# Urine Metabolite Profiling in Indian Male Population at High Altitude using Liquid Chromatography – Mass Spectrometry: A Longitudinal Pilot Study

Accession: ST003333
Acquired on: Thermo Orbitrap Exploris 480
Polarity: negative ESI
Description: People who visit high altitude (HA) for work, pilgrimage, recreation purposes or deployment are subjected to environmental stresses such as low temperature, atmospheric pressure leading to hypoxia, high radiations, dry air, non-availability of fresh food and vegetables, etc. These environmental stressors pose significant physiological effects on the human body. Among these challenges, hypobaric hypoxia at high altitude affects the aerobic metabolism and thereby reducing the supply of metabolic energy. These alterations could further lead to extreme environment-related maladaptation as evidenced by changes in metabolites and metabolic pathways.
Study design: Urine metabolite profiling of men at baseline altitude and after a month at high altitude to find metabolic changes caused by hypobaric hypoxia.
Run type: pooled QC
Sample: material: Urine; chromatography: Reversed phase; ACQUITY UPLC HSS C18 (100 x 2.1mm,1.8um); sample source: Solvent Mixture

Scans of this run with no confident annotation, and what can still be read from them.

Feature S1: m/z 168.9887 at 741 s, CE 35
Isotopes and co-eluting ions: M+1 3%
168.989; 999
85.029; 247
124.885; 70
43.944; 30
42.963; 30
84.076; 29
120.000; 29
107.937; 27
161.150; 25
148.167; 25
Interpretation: Reads as inorganic or metal-containing ion. A better scan would help confirm this.

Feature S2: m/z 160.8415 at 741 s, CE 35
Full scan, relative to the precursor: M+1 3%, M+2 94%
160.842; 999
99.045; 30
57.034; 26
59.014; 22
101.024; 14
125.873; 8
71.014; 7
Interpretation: No confident formula. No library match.

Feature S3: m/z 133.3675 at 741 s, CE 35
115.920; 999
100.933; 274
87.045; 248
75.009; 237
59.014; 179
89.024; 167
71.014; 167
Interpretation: No confident formula. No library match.

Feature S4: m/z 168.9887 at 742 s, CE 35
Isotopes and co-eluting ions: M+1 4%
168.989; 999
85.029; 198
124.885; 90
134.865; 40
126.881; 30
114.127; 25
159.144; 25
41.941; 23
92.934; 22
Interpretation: Reads as inorganic or metal-containing ion. A better scan would help confirm this.

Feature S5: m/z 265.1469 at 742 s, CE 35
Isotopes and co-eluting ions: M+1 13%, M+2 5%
265.147; 999 C12H25O4S- precursor
96.960; 330 HO4S- loss of C12H24
Interpretation: Ion C12H25O4S-, likely [M-H]- of C12H26O4S; structure open. A better scan would help confirm this.
Ranked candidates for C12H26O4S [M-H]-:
Dodecyl sulfate, CCCCCCCCCCCCOS(=O)(=O)O, p=0.30
dodecan-5-yl hydrogen sulfate, CCCCCCCC(CCCC)OS(=O)(=O)O, p=0.03
2-butyloctyl hydrogen sulfate, CCCCCCC(CCCC)COS(=O)(=O)O, p=0.03
not listed, p=0.64

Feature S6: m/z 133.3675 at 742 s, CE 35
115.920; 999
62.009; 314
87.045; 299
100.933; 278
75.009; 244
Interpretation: No confident formula. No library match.

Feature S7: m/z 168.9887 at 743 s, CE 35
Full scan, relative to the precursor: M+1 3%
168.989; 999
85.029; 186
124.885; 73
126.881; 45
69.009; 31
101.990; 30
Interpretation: Reads as inorganic or metal-containing ion. A better scan would help confirm this.

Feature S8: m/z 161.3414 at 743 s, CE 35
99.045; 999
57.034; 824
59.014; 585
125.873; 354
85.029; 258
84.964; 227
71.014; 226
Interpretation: No confident formula. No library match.

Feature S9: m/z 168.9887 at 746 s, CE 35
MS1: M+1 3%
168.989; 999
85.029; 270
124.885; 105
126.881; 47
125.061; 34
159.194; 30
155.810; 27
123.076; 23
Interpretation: Reads as inorganic or metal-containing ion. A better scan would help confirm this.

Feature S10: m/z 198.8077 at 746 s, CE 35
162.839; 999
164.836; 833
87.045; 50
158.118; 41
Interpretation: Reads as inorganic or metal-containing ion. The spectrum may be mixed.

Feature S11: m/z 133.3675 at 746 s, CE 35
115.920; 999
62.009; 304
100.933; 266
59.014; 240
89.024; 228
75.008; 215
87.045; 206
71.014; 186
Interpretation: No confident formula. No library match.

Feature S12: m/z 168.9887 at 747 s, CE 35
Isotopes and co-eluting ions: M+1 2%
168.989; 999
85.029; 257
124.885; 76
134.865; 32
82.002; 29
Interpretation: Reads as inorganic or metal-containing ion. A better scan would help confirm this.

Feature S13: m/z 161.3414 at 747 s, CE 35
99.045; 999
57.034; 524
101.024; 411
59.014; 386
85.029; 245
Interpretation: No confident formula. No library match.

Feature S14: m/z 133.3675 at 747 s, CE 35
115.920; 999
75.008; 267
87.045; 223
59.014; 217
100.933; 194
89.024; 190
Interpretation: No confident formula. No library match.

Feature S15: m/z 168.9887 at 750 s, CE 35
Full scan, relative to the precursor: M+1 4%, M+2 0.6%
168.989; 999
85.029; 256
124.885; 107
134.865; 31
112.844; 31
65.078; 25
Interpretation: Reads as inorganic or metal-containing ion. A better scan would help confirm this.

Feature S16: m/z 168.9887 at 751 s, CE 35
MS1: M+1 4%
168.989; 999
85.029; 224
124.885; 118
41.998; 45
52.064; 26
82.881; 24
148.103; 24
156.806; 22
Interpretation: Reads as inorganic or metal-containing ion. A better scan would help confirm this.

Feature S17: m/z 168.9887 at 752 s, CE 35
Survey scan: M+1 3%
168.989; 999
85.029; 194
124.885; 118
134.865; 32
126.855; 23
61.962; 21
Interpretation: Reads as inorganic or metal-containing ion. A better scan would help confirm this.

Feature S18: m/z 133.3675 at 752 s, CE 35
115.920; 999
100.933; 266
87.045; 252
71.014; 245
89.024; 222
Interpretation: No confident formula. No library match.

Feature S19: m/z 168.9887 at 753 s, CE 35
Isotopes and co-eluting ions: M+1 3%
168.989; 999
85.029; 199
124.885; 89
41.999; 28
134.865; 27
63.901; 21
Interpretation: Reads as inorganic or metal-containing ion. A better scan would help confirm this.
